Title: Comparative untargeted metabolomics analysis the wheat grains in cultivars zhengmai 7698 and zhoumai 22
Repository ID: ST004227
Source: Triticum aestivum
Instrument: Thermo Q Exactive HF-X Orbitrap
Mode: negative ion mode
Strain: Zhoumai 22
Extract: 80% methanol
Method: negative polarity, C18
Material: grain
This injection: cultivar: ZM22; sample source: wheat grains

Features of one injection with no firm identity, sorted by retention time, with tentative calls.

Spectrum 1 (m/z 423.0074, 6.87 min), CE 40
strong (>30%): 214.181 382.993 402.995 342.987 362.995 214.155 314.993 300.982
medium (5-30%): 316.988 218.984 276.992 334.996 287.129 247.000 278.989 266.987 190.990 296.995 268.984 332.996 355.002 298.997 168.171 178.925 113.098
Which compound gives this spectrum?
Likely inorganic or metal-containing ion. A better scan would help confirm this. (p = 0.78) The spectrum may be mixed.

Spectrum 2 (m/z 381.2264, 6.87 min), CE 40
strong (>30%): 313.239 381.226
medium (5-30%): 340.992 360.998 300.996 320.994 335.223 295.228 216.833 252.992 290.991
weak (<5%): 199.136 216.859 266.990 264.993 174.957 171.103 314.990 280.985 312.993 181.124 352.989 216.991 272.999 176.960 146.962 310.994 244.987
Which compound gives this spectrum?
The ion is C19H34NaO6-. Another ion of the same compound would help confirm this. The spectrum may be mixed.

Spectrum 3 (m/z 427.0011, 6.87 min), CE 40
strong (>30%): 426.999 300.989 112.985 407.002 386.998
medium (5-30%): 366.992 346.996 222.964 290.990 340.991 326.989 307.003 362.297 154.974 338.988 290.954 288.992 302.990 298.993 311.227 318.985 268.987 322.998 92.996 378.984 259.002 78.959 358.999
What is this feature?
Likely metal adduct ion. (p = 0.52) The spectrum may be mixed.

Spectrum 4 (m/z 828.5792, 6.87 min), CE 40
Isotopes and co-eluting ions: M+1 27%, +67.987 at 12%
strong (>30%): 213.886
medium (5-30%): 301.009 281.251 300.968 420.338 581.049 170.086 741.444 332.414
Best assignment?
Best ion formula, uncertain: C45H83NO10P-. A better scan would help confirm this. Much of the strong signal is not assigned to this ion.

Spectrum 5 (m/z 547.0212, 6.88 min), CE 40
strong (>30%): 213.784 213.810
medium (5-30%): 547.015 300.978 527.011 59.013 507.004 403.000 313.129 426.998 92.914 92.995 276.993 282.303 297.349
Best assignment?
Unknown. The spectrum may be mixed.

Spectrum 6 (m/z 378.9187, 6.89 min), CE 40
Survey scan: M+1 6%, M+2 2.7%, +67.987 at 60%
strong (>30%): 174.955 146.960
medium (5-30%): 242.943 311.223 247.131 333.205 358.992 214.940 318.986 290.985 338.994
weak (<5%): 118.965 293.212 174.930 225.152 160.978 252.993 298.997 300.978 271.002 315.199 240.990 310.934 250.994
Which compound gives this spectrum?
Likely inorganic or metal-containing ion. (p = 0.80)

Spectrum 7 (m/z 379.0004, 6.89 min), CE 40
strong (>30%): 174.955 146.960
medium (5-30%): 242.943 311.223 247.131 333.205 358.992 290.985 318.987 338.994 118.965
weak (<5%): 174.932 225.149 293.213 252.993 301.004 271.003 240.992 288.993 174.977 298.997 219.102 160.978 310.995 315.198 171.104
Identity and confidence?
Likely inorganic or metal-containing ion. (p = 0.80) The spectrum may be mixed.

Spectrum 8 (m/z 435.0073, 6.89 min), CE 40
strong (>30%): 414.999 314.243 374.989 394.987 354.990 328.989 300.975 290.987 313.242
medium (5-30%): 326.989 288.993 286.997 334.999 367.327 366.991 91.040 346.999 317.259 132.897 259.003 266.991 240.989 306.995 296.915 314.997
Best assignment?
Best ion formula, uncertain: C14H10F7N2O2S2-. A better scan would help confirm this. (p = 0.79) The spectrum may be mixed.

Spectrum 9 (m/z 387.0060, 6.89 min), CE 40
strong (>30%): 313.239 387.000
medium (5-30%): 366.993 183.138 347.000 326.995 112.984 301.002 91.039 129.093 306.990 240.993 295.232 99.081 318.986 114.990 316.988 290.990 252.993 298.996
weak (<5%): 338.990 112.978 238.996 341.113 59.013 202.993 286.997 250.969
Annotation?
Unknown. The spectrum may be mixed.

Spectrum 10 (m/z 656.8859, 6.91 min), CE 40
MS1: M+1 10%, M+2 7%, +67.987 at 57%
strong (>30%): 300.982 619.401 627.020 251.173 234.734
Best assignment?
Likely inorganic or metal-containing ion. A better scan would help confirm this. (p = 0.78)

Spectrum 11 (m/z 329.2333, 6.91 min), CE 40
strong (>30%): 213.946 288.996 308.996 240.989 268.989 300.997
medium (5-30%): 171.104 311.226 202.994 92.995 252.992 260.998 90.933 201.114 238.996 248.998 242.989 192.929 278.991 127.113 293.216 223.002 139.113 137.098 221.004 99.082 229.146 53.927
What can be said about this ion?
Not annotated. The spectrum may be mixed.

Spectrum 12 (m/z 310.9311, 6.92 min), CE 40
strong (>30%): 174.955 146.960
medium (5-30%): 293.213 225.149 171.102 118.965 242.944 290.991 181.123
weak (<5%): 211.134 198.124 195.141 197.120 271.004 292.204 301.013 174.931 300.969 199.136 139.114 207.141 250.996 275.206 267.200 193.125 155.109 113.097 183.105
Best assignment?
Likely inorganic or metal-containing ion. A better scan would help confirm this. (p = 0.78) The spectrum may be mixed.

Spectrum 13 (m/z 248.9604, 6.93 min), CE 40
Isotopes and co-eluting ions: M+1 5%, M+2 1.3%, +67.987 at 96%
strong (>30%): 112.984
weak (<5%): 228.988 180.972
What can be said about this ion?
Likely salt cluster ion: C4O4F6Na-. (p = 0.97)

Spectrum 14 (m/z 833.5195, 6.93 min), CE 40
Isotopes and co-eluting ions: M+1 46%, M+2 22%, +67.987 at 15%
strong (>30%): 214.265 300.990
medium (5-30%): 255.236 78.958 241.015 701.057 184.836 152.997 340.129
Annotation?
Best ion formula, uncertain: C43H78O13P-. A better scan would help confirm this. Much of the strong signal is not assigned to this ion.

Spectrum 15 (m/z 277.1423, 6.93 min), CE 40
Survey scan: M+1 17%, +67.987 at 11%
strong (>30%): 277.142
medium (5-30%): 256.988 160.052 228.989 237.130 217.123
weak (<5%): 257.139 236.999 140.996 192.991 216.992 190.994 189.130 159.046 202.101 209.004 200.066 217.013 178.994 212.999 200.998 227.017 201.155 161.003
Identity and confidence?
Best ion formula, uncertain: C16H21O4-.
